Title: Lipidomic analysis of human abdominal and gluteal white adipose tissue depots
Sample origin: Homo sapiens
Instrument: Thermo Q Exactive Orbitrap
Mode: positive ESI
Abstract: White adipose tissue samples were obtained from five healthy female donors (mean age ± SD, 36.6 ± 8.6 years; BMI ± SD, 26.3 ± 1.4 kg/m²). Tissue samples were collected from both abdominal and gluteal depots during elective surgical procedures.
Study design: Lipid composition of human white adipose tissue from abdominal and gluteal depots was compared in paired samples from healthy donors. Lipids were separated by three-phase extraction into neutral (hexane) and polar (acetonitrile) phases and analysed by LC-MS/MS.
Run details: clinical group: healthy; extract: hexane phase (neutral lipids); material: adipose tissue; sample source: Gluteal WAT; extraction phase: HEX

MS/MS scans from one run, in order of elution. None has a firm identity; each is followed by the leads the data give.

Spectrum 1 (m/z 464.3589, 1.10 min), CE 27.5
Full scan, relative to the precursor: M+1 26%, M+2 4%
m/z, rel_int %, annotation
57.071, 6, C4H9+
59.050, 2, 
69.071, 11, C5H9+
80.948, 5, 
81.070, 3, 
82.946, 2, 
83.086, 22, C6H11+
87.045, 2, 
89.060, 51, 
93.070, 9, C7H9+
95.086, 25, C7H11+
96.964, 13, 
97.065, 3, 
97.102, 3, 
107.071, 6, C4H11O3+
107.086, 17, C8H11+
109.102, 13, C8H13+
111.081, 2, 
121.102, 21, 
123.118, 3, 
125.096, 3, 
133.086, 49, 
135.117, 100, 
149.117, 6, C7H17O3+
149.133, 13, C11H17+
151.097, 21, C6H15O4+
153.127, 18, C10H17O+
164.921, 4, 
171.138, 3, 
177.112, 9, 
180.083, 2, 
191.180, 27, C14H23+
195.123, 37, C8H19O5+
209.190, 9, C14H25O+
239.149, 36, C10H23O6+
451.179, 2, 
Result: Ion formula probably C24H50NO7+. The call may need more than this one scan. Confidence 0.81.
Chance of each structure for C24H46O7 [M+NH4]+: Tetraethylene glycol di(2-ethylhexanoate), CCCCC(CC)C(=O)OCCOCCOCCOCCOC(=O)C(CC)CCCC 48%; 2-[2-[2-(2-octanoyloxyethoxy)ethoxy]ethoxy]ethyl octanoate, CCCCCCCC(=O)OCCOCCOCCOCCOC(=O)CCCCCCC 3%; other 49%

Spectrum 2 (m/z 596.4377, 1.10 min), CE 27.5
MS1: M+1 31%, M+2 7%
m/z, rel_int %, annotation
57.071, 4, 
69.071, 3, 
71.086, 3, 
80.949, 5, 
81.071, 4, 
83.086, 13, C6H11+
87.045, 4, 
89.060, 56, C4H9O2+
93.070, 11, C7H9+
95.086, 13, C7H11+
96.964, 9, 
105.070, 8, C8H9+
107.071, 6, C4H11O3+
107.086, 20, C8H11+
109.102, 7, C8H13+
121.101, 20, 
123.003, 3, 
130.898, 3, 
133.086, 68, C6H13O3+
135.117, 100, 
149.118, 15, C7H17O3+
149.133, 10, C11H17+
151.097, 5, C6H15O4+
153.128, 6, C10H17O+
164.920, 3, 
177.112, 21, C8H17O4+
191.180, 25, C14H23+
195.123, 15, C8H19O5+
229.095, 3, 
239.149, 19, C10H23O6+
277.785, 3, 
283.176, 12, C12H27O7+
327.200, 4, 
371.164, 3, 
371.228, 3, 
471.047, 3, 
Result: Ion formula probably C30H62NO10+. Confidence 0.52.

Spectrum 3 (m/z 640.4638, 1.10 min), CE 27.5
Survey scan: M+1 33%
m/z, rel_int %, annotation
57.071, 7, C4H9+
69.071, 9, C5H9+
71.086, 7, C5H11+
80.949, 6, 
81.070, 6, C6H9+
83.086, 18, C6H11+
89.060, 56, C4H9O2+
93.070, 7, C7H9+
95.086, 10, C7H11+
96.963, 18, 
96.966, 11, 
97.102, 5, C7H13+
105.070, 11, C8H9+
107.071, 6, C4H11O3+
107.086, 18, C8H11+
109.102, 12, C8H13+
114.098, 4, 
121.102, 19, 
123.117, 8, 
133.086, 55, C6H13O3+
135.117, 100, 
137.133, 5, C10H17+
149.118, 14, C7H17O3+
149.133, 12, C11H17+
177.113, 14, C8H17O4+
180.035, 4, 
191.180, 23, C14H23+
195.123, 11, C8H19O5+
228.870, 7, 
239.150, 14, C10H23O6+
241.786, 4, 
283.175, 5, C12H27O7+
339.291, 7, C21H39O3+
341.305, 4, 
371.201, 4, 
605.547, 7, 
Result: Ion formula probably C32H66NO11+. The call may need more than this one scan. Confidence 0.79.

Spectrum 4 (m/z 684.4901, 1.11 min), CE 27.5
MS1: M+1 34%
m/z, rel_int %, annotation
57.071, 5, C4H9+
69.071, 5, C5H9+
80.949, 10, 
81.071, 10, C6H9+
82.945, 5, 
83.086, 18, C6H11+
89.060, 70, C4H9O2+
92.953, 5, 
93.071, 10, C7H9+
95.086, 12, C7H11+
96.922, 6, 
96.963, 23, 
103.112, 5, C6H15O+
107.086, 22, C8H11+
109.102, 13, C8H13+
110.033, 5, 
121.101, 25, 
131.071, 5, C6H11O3+
131.118, 5, 
133.086, 78, C6H13O3+
135.117, 100, 
137.133, 8, C10H17+
149.117, 14, C7H17O3+
149.133, 11, C11H17+
177.112, 24, C8H17O4+
191.180, 25, C14H23+
195.123, 9, C8H19O5+
239.149, 10, C10H23O6+
243.257, 6, 
283.175, 11, 
295.235, 5, 
312.310, 5, 
400.248, 6, 
409.853, 5, 
555.024, 5, 
620.753, 5, 
Result: Ion formula probably C34H70NO12+. Confidence 0.70.
Chance of each structure for C34H66O12 [M+NH4]+: CC(C)CC(C)(C#CC(C)(CC(C)C)OCCOCCOCCOCCOCCO)OCCOCCOCCOCCOCCO 34%; other 66%

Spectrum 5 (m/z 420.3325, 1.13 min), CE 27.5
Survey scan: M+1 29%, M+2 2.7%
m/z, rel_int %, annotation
57.071, 8, C4H9+
60.082, 20, 
69.071, 11, C5H9+
80.949, 53, 
82.946, 14, 
83.050, 8, C5H7O+
83.086, 16, C6H11+
89.060, 32, 
95.086, 24, C7H11+
96.922, 9, 
96.963, 14, 
96.966, 14, 
107.071, 9, C4H11O3+
107.086, 17, C8H11+
107.967, 12, 
109.102, 24, C8H13+
111.081, 8, C7H11O+
121.102, 29, 
133.086, 22, 
135.117, 100, 
149.133, 13, C11H17+
151.097, 15, C6H15O4+
153.127, 13, C10H17O+
164.921, 18, 
171.138, 16, C10H19O2+
180.895, 9, 
183.101, 10, C10H15O3+
188.773, 8, 
191.180, 26, C14H23+
195.123, 74, C8H19O5+
209.190, 8, C14H25O+
219.175, 22, C15H23O+
300.836, 10, 
318.846, 22, 
360.893, 14, 
393.050, 8, 
Result: Ion C22H46NO6+, likely [M+NH4]+ of C22H42O6; structure open. A better scan would help confirm this. Confidence 0.85.

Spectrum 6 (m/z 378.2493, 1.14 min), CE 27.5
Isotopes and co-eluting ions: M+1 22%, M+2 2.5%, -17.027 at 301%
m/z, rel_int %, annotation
51.080, 2, 
57.071, 3, 
80.949, 13, 
82.946, 3, 
89.060, 4, 
96.963, 9, 
96.966, 3, 
117.905, 2, 
129.019, 88, C5H5O4+
147.029, 2, 
157.013, 7, C6H5O5+
164.921, 3, 
185.081, 100, C9H13O4+
213.075, 2, 
234.245, 2, 
245.139, 16, C12H21O5+ (piece *C(O)(CC(=O)OCCCC)C(=O)OCCCC)
259.155, 3, 
267.293, 2, 
320.230, 2, 
370.348, 2, 
Result: [M+NH4]+ of C18H32O7, probably Tributyl citrate, CCCCOC(=O)CC(O)(CC(=O)OCCCC)C(=O)OCCCC. Confidence 0.72.
Chance of each structure for C18H32O7 [M+NH4]+: Tributyl citrate, CCCCOC(=O)CC(O)(CC(=O)OCCCC)C(=O)OCCCC 72%; tris(2-methylpropyl) 2-hydroxypropane-1,2,3-tricarboxylate, CC(C)COC(=O)CC(O)(CC(=O)OCC(C)C)C(=O)OCC(C)C 5%; dibutyl 2-(1-butylperoxyethenyl)-2-hydroxybutanedioate, C=C(OOCCCC)C(O)(CC(=O)OCCCC)C(=O)OCCCC 3%; other 20%

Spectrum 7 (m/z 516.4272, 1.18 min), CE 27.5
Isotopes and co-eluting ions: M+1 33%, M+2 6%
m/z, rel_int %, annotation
51.908, 4, 
57.071, 52, C4H9+
67.055, 6, C5H7+
71.086, 16, C5H11+
80.948, 19, 
81.071, 13, C6H9+
82.945, 5, 
83.048, 4, 
83.907, 4, 
85.102, 9, C6H13+
89.057, 5, 
93.101, 3, 
95.086, 13, C7H11+
96.922, 5, 
96.962, 14, 
96.966, 22, 
104.108, 5, 
109.102, 8, C8H13+
127.112, 64, C8H15O+
133.086, 5, 
137.133, 5, C10H17+
145.122, 8, C8H17O2+
155.143, 24, C10H19O+
156.008, 3, 
156.994, 4, 
173.154, 8, C10H21O2+
281.985, 4, 
311.870, 4, 
327.253, 57, C19H35O4+
355.284, 100, 
370.853, 4, 
408.919, 4, 
509.731, 4, 
Result: Ion formula C29H58NO6+; adduct and structure open. Confidence 1.00.

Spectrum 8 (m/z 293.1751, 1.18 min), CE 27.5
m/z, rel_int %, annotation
57.071, 100, C4H9+
59.050, 6, C3H7O+
66.051, 10, 
66.053, 5, 
69.071, 3, 
80.949, 4, 
90.977, 4, 
96.964, 8, 
101.060, 59, C5H9O2+
109.102, 3, 
111.044, 3, 
113.096, 2, 
119.086, 4, C9H11+
123.081, 4, 
125.060, 2, 
135.117, 4, 
137.060, 4, 
145.102, 5, C11H13+
147.117, 3, 
149.096, 6, C10H13O+
153.128, 3, 
163.112, 3, 
164.921, 9, 
175.112, 2, 
179.107, 3, 
191.106, 9, 
193.123, 6, C12H17O2+
209.118, 8, C12H17O3+ (C5H8O lost)
219.102, 4, C13H15O3+ (C4H10O lost)
219.174, 3, 
229.159, 4, 
237.112, 4, 
247.169, 28, C16H23O2+ (CH2O2 lost)
275.164, 19, 
275.201, 5, 
293.173, 15, precursor
Result: Ion C17H25O4+, likely [M+H]+ of C17H24O4; structure open. Confidence 0.76. The spectrum may be mixed.

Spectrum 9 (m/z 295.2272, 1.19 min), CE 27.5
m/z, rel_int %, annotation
57.071, 53, C4H9+
59.050, 35, C3H7O+
67.055, 12, C5H7+
69.071, 15, C5H9+
71.086, 12, C5H11+
80.949, 23, 
81.071, 24, C6H9+
83.086, 23, C6H11+
93.070, 12, C7H9+
95.086, 27, C7H11+
96.922, 30, 
96.962, 14, 
96.966, 13, 
97.065, 13, C6H9O+
103.076, 12, C5H11O2+
107.086, 24, C8H11+
109.065, 20, C7H9O+
109.102, 27, C8H13+
119.086, 18, C9H11+
121.101, 17, 
123.081, 23, C8H11O+
123.117, 13, 
133.101, 12, C10H13+
137.060, 26, C8H9O2+
137.096, 12, C9H13O+
149.133, 32, C11H17+
151.112, 11, C10H15O+
161.132, 13, C12H17+
164.921, 100, 
167.143, 19, C11H19O+
179.143, 11, C12H19O+
221.117, 13, 
239.128, 12, 
259.206, 13, 
277.216, 28, C18H29O2+ (H2O lost)
295.227, 21, precursor
Result: Ion C18H31O3+, likely [M+H]+ of C18H30O3; structure open. Confidence 0.74. The spectrum may be mixed.

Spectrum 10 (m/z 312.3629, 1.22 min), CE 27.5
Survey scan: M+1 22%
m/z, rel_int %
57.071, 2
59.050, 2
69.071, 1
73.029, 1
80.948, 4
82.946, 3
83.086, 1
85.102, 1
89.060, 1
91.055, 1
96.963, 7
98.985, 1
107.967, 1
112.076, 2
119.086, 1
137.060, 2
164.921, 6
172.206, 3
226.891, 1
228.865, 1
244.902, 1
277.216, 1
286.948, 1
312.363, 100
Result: Ion formula probably C21H46N+. A better scan would help confirm this.

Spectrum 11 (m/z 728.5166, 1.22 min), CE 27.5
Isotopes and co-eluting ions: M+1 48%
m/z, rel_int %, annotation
55.904, 2, 
57.071, 6, C4H9+
65.941, 20, 
69.071, 7, C5H9+
71.086, 2, 
83.086, 14, C6H11+
87.045, 5, C4H7O2+
87.081, 5, C5H11O+
89.060, 68, C4H9O2+
93.070, 8, C7H9+
95.086, 6, C7H11+
96.965, 7, 
97.102, 5, C7H13+
105.070, 3, 
107.071, 5, C4H11O3+
107.086, 18, C8H11+
109.102, 9, C8H13+
121.102, 21, 
123.117, 4, 
133.086, 66, C6H13O3+
135.117, 100, 
149.117, 13, C7H17O3+
149.133, 10, C11H17+
151.097, 2, 
177.112, 18, C8H17O4+
191.180, 22, C14H23+
195.123, 4, C8H19O5+
235.813, 2, 
239.149, 4, C10H23O6+
283.175, 9, C12H27O7+
304.021, 3, 
322.199, 3, 
327.200, 3, 
417.315, 2, 
646.387, 2, 
698.033, 3, 
Result: Ion formula probably C36H74NO13+. The call may need more than this one scan. Confidence 0.81.
Chance of each structure for C36H70O13 [M+NH4]+: CCCCCCCCCC(=O)OCCOCCOCCOCCOCCOCCOCCOCCOCCOCCOC(=O)CCCCC 12%; CCCCC(CC)C(=O)OCCOCCOCCOCCOCCOCCOCCOCCOCCOCCOC(=O)C(CC)CCCC 8%; CCCCCCCC(=O)OCCOCCOCCOCCOCCOCCOCCOCCOCCOCCOC(=O)C(CC)CCCC 4%; other 76%

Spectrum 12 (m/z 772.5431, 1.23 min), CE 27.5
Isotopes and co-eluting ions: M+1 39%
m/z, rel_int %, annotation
57.071, 5, C4H9+
69.071, 11, C5H9+
80.949, 5, 
83.086, 14, C6H11+
87.081, 5, C5H11O+
89.060, 67, C4H9O2+
93.070, 8, C7H9+
95.086, 6, C7H11+
96.922, 3, 
96.963, 5, 
96.966, 5, 
97.102, 3, 
107.071, 5, C4H11O3+
107.086, 14, C8H11+
109.102, 4, C8H13+
121.102, 26, 
121.123, 3, 
133.086, 60, C6H13O3+
135.117, 100, 
149.118, 12, C7H17O3+
149.133, 15, C11H17+
151.097, 4, C6H15O4+
177.112, 21, C8H17O4+
185.912, 2, 
191.179, 19, C14H23+
195.123, 4, C8H19O5+
206.886, 2, 
239.149, 7, C10H23O6+
283.176, 5, C12H27O7+
327.202, 5, 
349.148, 2, 
383.101, 3, 
478.508, 3, 
515.671, 3, 
580.135, 3, 
737.529, 3, 
Result: Ion formula probably C38H78NO14+. The call may need more than this one scan. Confidence 0.80.

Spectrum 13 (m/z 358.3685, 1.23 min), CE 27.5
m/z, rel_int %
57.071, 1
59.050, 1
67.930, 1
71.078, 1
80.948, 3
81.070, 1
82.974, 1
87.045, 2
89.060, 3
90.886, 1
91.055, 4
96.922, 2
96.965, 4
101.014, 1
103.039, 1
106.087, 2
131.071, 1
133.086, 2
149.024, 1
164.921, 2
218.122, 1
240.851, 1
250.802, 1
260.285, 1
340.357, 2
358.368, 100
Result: Ion formula C22H48NO2+; adduct and structure open. A better scan would help confirm this. The spectrum may be mixed.

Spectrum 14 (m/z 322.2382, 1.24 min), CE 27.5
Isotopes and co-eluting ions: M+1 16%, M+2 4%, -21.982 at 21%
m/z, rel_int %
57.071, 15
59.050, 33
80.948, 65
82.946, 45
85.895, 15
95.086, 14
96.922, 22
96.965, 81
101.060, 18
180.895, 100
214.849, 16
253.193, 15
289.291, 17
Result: Ion formula C19H32NO3+; adduct and structure open. A better scan would help confirm this. Much of the strong signal is not assigned to this ion.

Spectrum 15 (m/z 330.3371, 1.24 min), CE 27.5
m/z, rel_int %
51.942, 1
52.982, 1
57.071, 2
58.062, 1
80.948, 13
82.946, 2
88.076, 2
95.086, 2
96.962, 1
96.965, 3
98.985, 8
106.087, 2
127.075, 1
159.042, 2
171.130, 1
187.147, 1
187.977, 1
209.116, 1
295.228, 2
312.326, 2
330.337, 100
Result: Ion formula probably C20H44NO2+. The spectrum may be mixed.
